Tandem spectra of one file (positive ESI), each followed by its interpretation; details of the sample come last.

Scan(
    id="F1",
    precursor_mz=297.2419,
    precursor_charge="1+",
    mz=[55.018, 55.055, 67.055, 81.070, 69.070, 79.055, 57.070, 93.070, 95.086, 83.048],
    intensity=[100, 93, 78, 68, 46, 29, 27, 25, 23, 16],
    annotation=["C3H3O+", "C4H7+", "C5H7+", "C6H9+", "C5H9+", "C6H7+", "C4H9+", "C7H9+", "C7H11+", "C5H7O+"]
)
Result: Tentatively the lipid FA 18:2;O (C18H32O3, [M+H]+). Elutes at 2125 s.

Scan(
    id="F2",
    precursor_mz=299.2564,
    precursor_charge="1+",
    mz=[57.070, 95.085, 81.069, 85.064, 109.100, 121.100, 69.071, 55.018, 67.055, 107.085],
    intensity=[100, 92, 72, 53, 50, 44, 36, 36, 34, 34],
    annotation=["C4H9+", "C7H11+", "C6H9+", "C5H9O+", "C8H13+", "", "C5H9+", "C3H3O+", "C5H7+", "C8H11+"]
)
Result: Ion C18H35O3+, likely [M+H]+ of C18H34O3; structure open. Likely class: Fatty Acyls. Elutes at 2128 s.

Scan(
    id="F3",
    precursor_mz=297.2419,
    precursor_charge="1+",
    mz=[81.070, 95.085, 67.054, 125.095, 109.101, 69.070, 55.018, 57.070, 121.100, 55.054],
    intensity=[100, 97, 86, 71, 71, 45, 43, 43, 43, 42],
    annotation=["C6H9+", "C7H11+", "C5H7+", "C8H13O+", "C8H13+", "C5H9+", "C3H3O+", "C4H9+", "", "C4H7+"]
)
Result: Tentatively the lipid FA 18:1;O2 (C18H34O4, [M+H-H2O]+). Elutes at 2130 s.

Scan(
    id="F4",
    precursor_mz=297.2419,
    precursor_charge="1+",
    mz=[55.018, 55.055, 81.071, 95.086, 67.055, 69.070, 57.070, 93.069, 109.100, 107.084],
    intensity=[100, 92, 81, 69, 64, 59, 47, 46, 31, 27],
    annotation=["C3H3O+", "C4H7+", "C6H9+", "C7H11+", "C5H7+", "C5H9+", "C4H9+", "C7H9+", "C8H13+", "C8H11+"]
)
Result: Tentatively the lipid FA 18:2;O (C18H32O3, [M+H]+). Elutes at 2130 s.

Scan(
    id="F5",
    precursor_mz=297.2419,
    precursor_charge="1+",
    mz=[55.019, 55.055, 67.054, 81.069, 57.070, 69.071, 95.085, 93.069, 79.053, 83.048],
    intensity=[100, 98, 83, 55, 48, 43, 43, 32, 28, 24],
    annotation=["C3H3O+", "C4H7+", "C5H7+", "C6H9+", "C4H9+", "C5H9+", "C7H11+", "C7H9+", "C6H7+", "C5H7O+"]
)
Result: Tentatively the lipid FA 18:2;O (C18H32O3, [M+H]+). Elutes at 2130 s.

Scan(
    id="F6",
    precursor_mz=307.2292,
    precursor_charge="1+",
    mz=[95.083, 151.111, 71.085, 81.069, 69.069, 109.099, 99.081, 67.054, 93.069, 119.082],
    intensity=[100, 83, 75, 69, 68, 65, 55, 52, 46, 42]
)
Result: By mass alone: 93.069 C7H9+, 71.085 C5H11+, 69.069 C5H9+. Elutes at 2132 s.

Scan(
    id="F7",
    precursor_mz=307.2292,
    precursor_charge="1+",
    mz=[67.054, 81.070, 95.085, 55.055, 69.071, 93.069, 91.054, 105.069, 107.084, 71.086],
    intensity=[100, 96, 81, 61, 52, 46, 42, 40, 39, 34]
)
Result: Tentative formulas, best first: C16H35O3S+, score 0.69. The first would be C16H34O3S as [M+H]+. Assuming C16H35O3S+: fragment formulas: 107.084 C8H11+, 105.069 C8H9+, 95.085 C7H11+, 93.069 C7H9+, 91.054 C7H7+, 81.070 C6H9+, 71.086 C5H11+, 69.071 C5H9+, 67.054 C5H7+, 55.055 C4H7+. Elutes at 2132 s.

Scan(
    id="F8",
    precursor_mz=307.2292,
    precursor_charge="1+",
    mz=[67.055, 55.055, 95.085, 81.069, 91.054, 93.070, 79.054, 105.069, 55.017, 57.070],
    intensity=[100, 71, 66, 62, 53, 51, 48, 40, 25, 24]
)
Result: Tentative formulas, best first: C16H35O3S+, score 0.66. The first would be C16H34O3S as [M+H]+. Assuming C16H35O3S+: assigned ions: 105.069 C8H9+, 95.085 C7H11+, 93.070 C7H9+, 91.054 C7H7+, 81.069 C6H9+, 79.054 C6H7+, 67.055 C5H7+, 57.070 C4H9+, 55.055 C4H7+, 55.017 C3H3O+. Elutes at 2132 s.

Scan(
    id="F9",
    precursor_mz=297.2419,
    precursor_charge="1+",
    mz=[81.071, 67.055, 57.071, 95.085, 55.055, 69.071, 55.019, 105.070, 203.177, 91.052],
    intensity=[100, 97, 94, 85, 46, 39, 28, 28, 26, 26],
    annotation=["C6H9+", "C5H7+", "C4H9+", "C7H11+", "C4H7+", "C5H9+", "C3H3O+", "C8H9+", "C15H23+ (loss of C3H10O3)", "C7H7+"]
)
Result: Tentatively the lipid FA 18:1;O2 (C18H34O4, [M+H-H2O]+). Elutes at 2136 s.

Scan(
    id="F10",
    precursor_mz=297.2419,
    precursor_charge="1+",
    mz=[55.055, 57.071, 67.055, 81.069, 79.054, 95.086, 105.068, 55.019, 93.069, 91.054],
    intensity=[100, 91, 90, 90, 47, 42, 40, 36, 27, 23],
    annotation=["C4H7+", "C4H9+", "C5H7+", "C6H9+", "C6H7+", "C7H11+", "C8H9+", "", "C7H9+", "C7H7+"]
)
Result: Tentatively the lipid FA 18:2;O (C18H32O3, [M+H]+). Elutes at 2136 s.

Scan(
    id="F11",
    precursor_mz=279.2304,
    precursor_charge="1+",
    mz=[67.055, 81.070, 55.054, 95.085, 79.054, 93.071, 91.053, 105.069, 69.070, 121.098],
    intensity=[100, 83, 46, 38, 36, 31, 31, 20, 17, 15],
    annotation=["C5H7+", "C6H9+", "C4H7+", "C7H11+", "C6H7+", "", "C7H7+", "C8H9+", "C5H9+", ""]
)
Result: Ion C18H31O2+, likely [M+H]+ of C18H30O2; structure open. Likely class: Fatty Acyls. Elutes at 2137 s.

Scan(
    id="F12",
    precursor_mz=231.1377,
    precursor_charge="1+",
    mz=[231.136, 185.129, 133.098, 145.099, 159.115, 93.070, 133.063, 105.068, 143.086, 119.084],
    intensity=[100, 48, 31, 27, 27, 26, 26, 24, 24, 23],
    annotation=["C15H19O2+ (precursor)", "", "", "", "C12H15+ (loss of C3H4O2)", "C7H9+", "", "C8H9+", "C11H11+ (loss of C4H8O2)", "C9H11+"]
)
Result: Composition C15H19O2+; not identified further. Likely class: Prenol lipids. Elutes at 2137 s.
Candidates, with the chance of each: Dehydrocostus lactone, C=C1C(=O)OC2C1CCC(=C)C1CCC(=C)C12 as [M+H]+ 20% | parthenolide, C=C1C(=O)OC2C1CCC(C)=CCCC1(C)OC21 as [M+H-H2O]+ 7% | CC1=CCCC2(C)CC3OC(=O)C(C)=C3C=C12 as [M+H]+ 4% | other 69%

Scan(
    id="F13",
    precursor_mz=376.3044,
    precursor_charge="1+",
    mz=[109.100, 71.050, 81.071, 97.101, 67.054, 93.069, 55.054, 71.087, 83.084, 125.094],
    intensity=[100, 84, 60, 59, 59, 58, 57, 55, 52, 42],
    annotation=["C8H13+", "C4H7O+", "C6H9+", "C7H13+", "C5H7+", "C7H9+", "C4H7+", "", "C6H11+", "C8H13O+"]
)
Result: Ion C20H42NO5+, likely [M+NH4]+ of C20H38O5; structure open. Elutes at 2139 s.

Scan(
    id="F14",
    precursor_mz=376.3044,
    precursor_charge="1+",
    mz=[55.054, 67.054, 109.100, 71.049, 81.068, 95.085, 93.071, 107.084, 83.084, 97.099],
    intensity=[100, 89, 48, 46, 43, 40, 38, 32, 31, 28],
    annotation=["C4H7+", "C5H7+", "C8H13+", "C4H7O+", "C6H9+", "C7H11+", "", "C8H11+", "C6H11+", "C7H13+"]
)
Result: Ion C20H42NO5+, likely [M+NH4]+ of C20H38O5; structure open. Elutes at 2139 s.

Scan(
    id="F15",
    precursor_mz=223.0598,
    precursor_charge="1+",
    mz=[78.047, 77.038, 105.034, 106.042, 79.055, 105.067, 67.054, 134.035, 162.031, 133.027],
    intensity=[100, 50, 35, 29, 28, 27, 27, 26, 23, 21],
    annotation=["", "C6H5+", "C7H5O+", "", "C6H7+", "", "C5H7+", "", "", "C8H5O2+ (loss of C3H6O3)"]
)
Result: [M+H]+ of C11H10O5; a weak lead is Fraxidin, COc1cc2ccc(=O)oc2c(O)c1OC or something close to it. Likely class: Coumarins and derivatives. Elutes at 2140 s.
Candidates for C11H10O5 [M+H]+, with the chance of each: Fraxidin, COc1cc2ccc(=O)oc2c(O)c1OC 6% | Isofraxidin, COc1cc2ccc(=O)oc2c(OC)c1O 6% | other 88%

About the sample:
Source: Sarcandra hainanensis
Instrument: 6520B Q-TOF LC/MS
Sample: material: plant extract
Project: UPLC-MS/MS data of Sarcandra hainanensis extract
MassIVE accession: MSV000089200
